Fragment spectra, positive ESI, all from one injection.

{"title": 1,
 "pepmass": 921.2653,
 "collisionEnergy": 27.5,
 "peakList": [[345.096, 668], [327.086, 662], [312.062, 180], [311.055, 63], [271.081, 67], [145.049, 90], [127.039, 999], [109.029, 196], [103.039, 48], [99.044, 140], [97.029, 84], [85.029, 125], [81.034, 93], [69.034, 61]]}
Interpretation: Small ions: 127.039 C6H7O3+, 109.029 C6H5O2+, 99.044 C5H7O2+, 97.029 C5H5O2+, 85.029 C4H5O2+, 81.034 C5H5O+, 69.034 C4H5O+. No formula scored well. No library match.

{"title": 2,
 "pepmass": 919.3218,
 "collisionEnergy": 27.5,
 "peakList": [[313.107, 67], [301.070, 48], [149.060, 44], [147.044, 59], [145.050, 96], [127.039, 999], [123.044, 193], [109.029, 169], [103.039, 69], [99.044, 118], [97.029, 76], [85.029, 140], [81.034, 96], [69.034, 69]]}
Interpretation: Small ions: 127.039 C6H7O3+, 123.044 C7H7O2+, 109.029 C6H5O2+, 103.039 C4H7O3+, 99.044 C5H7O2+, 97.029 C5H5O2+, 85.029 C4H5O2+, 81.034 C5H5O+. No formula scored well. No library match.

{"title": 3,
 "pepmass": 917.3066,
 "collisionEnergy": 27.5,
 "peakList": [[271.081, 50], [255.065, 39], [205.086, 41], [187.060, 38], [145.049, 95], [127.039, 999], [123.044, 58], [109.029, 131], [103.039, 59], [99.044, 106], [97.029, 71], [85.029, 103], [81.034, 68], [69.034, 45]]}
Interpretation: Small ions: 127.039 C6H7O3+, 123.044 C7H7O2+, 109.029 C6H5O2+, 103.039 C4H7O3+, 99.044 C5H7O2+, 97.029 C5H5O2+, 85.029 C4H5O2+, 81.034 C5H5O+. No formula scored well. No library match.

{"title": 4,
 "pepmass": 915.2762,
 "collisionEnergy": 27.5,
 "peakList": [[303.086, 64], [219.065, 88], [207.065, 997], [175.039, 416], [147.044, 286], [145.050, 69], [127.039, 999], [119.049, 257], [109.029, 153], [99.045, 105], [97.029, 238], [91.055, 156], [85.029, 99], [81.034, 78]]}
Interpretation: Best ion formula, uncertain: C40H51O24+.
Fragment ions: 303.086 C16H15O6+ | 219.065 C12H11O4+ | 207.065 C11H11O4+ | 175.039 C10H7O3+ | 147.044 C9H7O2+ | 145.050 C6H9O4+ | 127.039 C6H7O3+ | 119.049 C8H7O+ | 109.029 C6H5O2+ | 99.045 C5H7O2+ | 97.029 C5H5O2+ | 91.055 C7H7+ | 85.029 C4H5O2+ | 81.034 C5H5O+

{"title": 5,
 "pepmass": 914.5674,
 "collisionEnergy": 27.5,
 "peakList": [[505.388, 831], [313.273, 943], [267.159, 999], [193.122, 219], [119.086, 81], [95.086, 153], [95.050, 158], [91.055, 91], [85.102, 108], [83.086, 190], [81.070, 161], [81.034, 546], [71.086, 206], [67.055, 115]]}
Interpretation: Small ions: 119.086 C9H11+, 95.086 C7H11+, 95.050 C6H7O+, 91.055 C7H7+, 85.102 C6H13+, 83.086 C6H11+, 81.070 C6H9+, 81.034 C5H5O+. No formula scored well. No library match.

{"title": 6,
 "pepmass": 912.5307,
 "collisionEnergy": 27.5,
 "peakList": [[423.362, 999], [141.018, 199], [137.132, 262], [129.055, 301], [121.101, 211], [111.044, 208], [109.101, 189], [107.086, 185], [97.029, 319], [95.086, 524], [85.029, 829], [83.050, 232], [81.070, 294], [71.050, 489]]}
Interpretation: Tentatively CC1OC(OC2C(OC3C(OC4CCC5(C)C(CCC6(C)C5CC=C5C7CC(C)(C)CC(=O)C7(C)CCC56C)C4(C)C)OC(C(=O)O)C(O)C3O)OCC(O)C2O)C(O)C(O)C1O or a related isomer (C47H74O16, [M+NH4]+).
Candidates for C47H74O16 [M+NH4]+, with the chance of each: CC1OC(OC2C(OC3C(OC4CCC5(C)C(CCC6(C)C5CC=C5C7CC(C)(C)CC(=O)C7(C)CCC56C)C4(C)C)OC(C(=O)O)C(O)C3O)OCC(O)C2O)C(O)C(O)C1O: 0.12 | CC1OC(OC2C(O)C(C(=O)O)OC(OC3CCC4(C)C(CCC5(C)C4C=CC4=C6CC(C)(C)CC(O)C6(C)CCC45C)C3(C)C)C2OC2OCC(O)C(O)C2O)C(O)C(O)C1O: 0.10 | not listed: 0.78
Fragment ions: 423.362 C30H47O+ | 141.018 C6H5O4+ | 137.132 C10H17+ | 129.055 C6H9O3+ | 121.101 C9H13+ | 111.044 C6H7O2+ | 109.101 C8H13+ | 107.086 C8H11+ | 97.029 C5H5O2+ | 95.086 C7H11+ | 85.029 C4H5O2+ | 83.050 C5H7O+ | 81.070 C6H9+ | 71.050 C4H7O+

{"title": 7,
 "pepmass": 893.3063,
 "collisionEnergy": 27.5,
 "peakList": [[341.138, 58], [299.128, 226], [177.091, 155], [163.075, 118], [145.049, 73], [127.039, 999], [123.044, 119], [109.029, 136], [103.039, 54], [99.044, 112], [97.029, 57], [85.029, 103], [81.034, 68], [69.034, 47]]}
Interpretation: Small ions: 127.039 C6H7O3+, 123.044 C7H7O2+, 109.029 C6H5O2+, 103.039 C4H7O3+, 99.044 C5H7O2+, 97.029 C5H5O2+, 85.029 C4H5O2+, 81.034 C5H5O+. No formula scored well. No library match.

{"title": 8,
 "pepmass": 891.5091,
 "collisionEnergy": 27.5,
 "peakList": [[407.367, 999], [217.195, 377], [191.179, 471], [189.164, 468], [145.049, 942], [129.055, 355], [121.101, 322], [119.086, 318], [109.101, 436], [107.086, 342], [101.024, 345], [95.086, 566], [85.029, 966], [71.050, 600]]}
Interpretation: Likely CC1OC(OC2C(OC3C(OC4CCC5(C)C(CCC6(C)C5CC=C5C7CC(C)(C)CC(O)C7(C)CCC56C)C4(C)C)OC(C(=O)O)C(O)C3O)OC(CO)C(O)C2O)C(O)C(O)C1O or a close isomer (C48H78O17, [M+H-2H2O]+).
Fragment ions: 407.367 C30H47+ | 217.195 C16H25+ | 191.179 C14H23+ | 189.164 C14H21+ | 145.049 C6H9O4+ | 129.055 C6H9O3+ | 121.101 C9H13+ | 119.086 C9H11+ | 109.101 C8H13+ | 107.086 C8H11+ | 101.024 C4H5O3+ | 95.086 C7H11+ | 85.029 C4H5O2+ | 71.050 C4H7O+

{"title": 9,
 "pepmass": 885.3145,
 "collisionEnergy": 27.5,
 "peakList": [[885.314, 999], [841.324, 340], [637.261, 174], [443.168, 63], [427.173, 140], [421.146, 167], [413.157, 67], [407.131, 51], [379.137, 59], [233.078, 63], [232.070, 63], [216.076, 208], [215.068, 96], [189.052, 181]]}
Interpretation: Best ion formula, uncertain: C42H54NaO19+.
Fragment ions: 885.314 C42H54NaO19+ (precursor) | 841.324 C41H54NaO17+ | 637.261 C33H42NaO11+ | 443.168 C22H28NaO8+ | 427.173 C22H28NaO7+ | 421.146 C19H26NaO9+ | 413.157 C21H26NaO7+ | 407.131 C18H24NaO9+ | 379.137 C17H24NaO8+ | 233.078 C11H14NaO4+ | 232.070 C11H13NaO4+• | 216.076 C11H13NaO3+• | 215.068 C11H12NaO3+ | 189.052 C9H10NaO3+

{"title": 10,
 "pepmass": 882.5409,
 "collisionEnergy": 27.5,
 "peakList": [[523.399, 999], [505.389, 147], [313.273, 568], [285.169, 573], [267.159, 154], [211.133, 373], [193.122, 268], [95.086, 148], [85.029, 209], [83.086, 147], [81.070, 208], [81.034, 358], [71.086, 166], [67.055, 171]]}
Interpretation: Likely formula C43H76O17 ([M+NH4]+, ion C43H80NO17+).
Fragment ions: 523.399 C31H55O6+ | 505.389 C31H53O5+ | 313.273 C19H37O3+ | 285.169 C15H25O5+ | 267.159 C15H23O4+ | 211.133 C12H19O3+ | 193.122 C12H17O2+ | 95.086 C7H11+ | 85.029 C4H5O2+ | 83.086 C6H11+ | 81.070 C6H9+ | 81.034 C5H5O+ | 71.086 C5H11+ | 67.055 C5H7+

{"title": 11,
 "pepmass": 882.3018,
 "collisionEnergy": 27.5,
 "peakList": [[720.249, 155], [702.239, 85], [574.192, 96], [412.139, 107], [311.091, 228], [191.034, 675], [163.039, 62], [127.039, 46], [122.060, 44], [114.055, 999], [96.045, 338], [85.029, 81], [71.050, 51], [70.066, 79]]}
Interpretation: Losses from the precursor: C6H10O5 to 720.249. Small ions: 114.055 C5H8NO2+, 96.045 C5H6NO+, 85.029 C4H5O2+. No formula scored well. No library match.

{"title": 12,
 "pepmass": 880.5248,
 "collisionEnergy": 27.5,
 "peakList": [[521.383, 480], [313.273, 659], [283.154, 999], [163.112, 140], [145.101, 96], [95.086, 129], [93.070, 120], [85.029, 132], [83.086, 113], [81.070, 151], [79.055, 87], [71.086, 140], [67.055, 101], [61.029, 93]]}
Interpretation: Likely formula C43H74O17 ([M+NH4]+, ion C43H78NO17+).
Fragment ions: 521.383 C31H53O6+ | 313.273 C19H37O3+ | 283.154 C15H23O5+ | 163.112 C11H15O+ | 145.101 C11H13+ | 95.086 C7H11+ | 93.070 C7H9+ | 85.029 C4H5O2+ | 83.086 C6H11+ | 81.070 C6H9+ | 79.055 C6H7+ | 71.086 C5H11+ | 67.055 C5H7+ | 61.029 C2H5O2+

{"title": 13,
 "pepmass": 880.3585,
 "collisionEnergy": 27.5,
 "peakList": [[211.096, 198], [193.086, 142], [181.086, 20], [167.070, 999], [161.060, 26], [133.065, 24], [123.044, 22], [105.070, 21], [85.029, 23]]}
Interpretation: Best ion formula, uncertain: C42H58NO19+. Likely class: Lignan glycosides.
Fragment ions: 211.096 C11H15O4+ | 193.086 C11H13O3+ | 167.070 C9H11O3+

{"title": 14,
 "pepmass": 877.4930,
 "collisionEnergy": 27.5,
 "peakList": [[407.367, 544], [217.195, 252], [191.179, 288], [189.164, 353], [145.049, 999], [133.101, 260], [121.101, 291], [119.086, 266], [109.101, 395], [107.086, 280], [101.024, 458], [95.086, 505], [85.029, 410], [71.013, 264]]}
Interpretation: Best ion formula, uncertain: C47H73O15+. Likely class: Prenol lipids.
Fragment ions: 407.367 C30H47+ | 217.195 C16H25+ | 191.179 C14H23+ | 189.164 C14H21+ | 145.049 C6H9O4+ | 133.101 C10H13+ | 121.101 C9H13+ | 119.086 C9H11+ | 109.101 C8H13+ | 107.086 C8H11+ | 101.024 C4H5O3+ | 95.086 C7H11+ | 85.029 C4H5O2+ | 71.013 C3H3O2+

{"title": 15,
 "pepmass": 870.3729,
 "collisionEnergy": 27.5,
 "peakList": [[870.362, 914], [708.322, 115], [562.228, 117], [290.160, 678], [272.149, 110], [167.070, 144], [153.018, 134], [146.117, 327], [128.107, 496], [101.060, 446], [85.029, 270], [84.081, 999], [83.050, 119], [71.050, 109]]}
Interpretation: Losses from the precursor: C6H10O5 to 708.322. Small ions: 146.117 C7H16NO2+, 128.107 C7H14NO+, 101.060 C5H9O2+, 85.029 C4H5O2+, 84.081 C5H10N+, 83.050 C5H7O+. Commonly read as 84.081 (lysine or pipecolate immonium), though other structures fit. No formula scored well. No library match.

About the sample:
Organism listed for the study: Ormosia hosiei
Instrument: Q Exactive
Title: Reference metabolome of Ormosia hosiei, several tissues, redundant spectra removed
